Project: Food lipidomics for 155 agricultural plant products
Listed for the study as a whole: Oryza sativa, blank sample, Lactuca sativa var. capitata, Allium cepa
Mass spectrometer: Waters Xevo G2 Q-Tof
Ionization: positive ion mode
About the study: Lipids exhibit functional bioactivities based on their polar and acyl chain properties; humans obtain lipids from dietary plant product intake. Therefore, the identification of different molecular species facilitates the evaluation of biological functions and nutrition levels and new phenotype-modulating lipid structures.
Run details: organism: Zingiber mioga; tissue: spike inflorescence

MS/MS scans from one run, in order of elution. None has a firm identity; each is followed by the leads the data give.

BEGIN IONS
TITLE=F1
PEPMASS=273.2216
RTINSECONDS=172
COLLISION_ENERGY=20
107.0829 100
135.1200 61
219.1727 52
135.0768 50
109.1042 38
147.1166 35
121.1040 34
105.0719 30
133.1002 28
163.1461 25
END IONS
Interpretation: Ion formula probably C19H29O+. A better scan would help confirm this. Much of the strong signal is not assigned to this ion.

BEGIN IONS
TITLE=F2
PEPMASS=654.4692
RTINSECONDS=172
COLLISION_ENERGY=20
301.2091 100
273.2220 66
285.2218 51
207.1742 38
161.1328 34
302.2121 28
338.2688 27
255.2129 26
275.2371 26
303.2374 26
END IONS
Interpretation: Small ions: 161.1328 C12H17+. Formula: undetermined. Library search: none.

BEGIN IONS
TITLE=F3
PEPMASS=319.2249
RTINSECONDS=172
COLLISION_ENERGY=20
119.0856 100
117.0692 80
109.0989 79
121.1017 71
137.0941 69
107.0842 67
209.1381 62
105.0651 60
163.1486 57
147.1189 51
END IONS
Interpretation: The ion is C20H31O3+. Much of the strong signal is not assigned to this ion.

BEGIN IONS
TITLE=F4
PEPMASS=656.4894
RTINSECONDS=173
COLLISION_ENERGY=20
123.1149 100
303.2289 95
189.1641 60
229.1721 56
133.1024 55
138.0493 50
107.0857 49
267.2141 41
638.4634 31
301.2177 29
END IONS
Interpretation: Small ions: 107.0857 C8H11+. Formula: undetermined. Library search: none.

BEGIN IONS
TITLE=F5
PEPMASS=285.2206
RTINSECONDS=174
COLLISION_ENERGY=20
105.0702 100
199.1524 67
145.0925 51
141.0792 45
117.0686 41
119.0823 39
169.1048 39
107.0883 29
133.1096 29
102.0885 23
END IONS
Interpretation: Ion formula probably C20H29O+. Much of the strong signal is not assigned to this ion.

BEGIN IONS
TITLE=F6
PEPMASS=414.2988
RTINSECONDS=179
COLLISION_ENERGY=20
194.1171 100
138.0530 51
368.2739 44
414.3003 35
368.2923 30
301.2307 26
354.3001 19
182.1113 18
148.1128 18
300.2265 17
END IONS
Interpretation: Ion formula probably C26H40NO3+.

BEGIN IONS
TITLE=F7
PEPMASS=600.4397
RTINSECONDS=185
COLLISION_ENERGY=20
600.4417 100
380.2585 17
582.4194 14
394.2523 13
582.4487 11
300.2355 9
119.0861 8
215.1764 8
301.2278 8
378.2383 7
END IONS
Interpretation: Small ions: 119.0861 C9H11+. Formula: undetermined. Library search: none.

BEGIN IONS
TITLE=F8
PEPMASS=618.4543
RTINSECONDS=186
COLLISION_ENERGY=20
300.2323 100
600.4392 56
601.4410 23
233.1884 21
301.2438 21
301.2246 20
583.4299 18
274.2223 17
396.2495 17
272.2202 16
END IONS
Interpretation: Formula: undetermined. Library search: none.

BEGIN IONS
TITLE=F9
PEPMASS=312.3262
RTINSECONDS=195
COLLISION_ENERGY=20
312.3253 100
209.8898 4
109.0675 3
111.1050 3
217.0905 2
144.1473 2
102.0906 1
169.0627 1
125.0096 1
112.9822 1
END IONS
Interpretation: Ion formula probably C20H42NO+. A better scan would help confirm this.

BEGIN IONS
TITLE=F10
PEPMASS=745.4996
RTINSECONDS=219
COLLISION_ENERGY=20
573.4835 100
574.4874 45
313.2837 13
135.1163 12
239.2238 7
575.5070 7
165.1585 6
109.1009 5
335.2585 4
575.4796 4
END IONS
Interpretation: The ion is C40H74O10P+. This ion alone may not settle the call.

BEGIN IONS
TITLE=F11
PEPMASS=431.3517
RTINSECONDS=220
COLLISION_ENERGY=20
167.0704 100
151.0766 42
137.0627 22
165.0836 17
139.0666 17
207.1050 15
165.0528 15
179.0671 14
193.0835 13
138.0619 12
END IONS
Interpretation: Ion formula probably C28H47O3+. A better scan would help confirm this.

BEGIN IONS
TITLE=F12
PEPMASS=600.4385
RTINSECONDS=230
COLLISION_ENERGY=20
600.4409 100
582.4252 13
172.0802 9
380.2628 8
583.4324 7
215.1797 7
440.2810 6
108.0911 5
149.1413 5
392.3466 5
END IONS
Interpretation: Formula: undetermined. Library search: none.

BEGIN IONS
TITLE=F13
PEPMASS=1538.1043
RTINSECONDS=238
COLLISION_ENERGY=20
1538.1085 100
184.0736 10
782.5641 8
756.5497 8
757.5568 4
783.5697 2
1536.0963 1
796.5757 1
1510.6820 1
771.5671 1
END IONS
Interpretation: The ion is C84H160N2NaO16P2+. This ion alone may not settle the call.

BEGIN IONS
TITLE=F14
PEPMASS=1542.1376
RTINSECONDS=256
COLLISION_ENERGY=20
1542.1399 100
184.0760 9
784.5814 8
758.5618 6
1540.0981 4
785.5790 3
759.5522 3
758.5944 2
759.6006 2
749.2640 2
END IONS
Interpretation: Ion formula probably C84H164N2NaO16P2+. This ion alone may not settle the call.

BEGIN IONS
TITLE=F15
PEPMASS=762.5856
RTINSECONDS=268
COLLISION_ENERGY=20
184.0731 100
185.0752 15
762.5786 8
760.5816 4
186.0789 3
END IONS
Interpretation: Probably PC 34:1, C42H82NO8P, as [M+H]+. The selected precursor is its M+2 isotope peak.
